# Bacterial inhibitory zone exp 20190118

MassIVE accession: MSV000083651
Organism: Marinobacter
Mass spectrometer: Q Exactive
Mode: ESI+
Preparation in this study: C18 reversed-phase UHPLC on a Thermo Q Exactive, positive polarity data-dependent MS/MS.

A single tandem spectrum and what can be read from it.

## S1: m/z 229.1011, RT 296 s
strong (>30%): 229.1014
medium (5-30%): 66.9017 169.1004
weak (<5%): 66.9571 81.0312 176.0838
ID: Ion formula probably C18H13+.
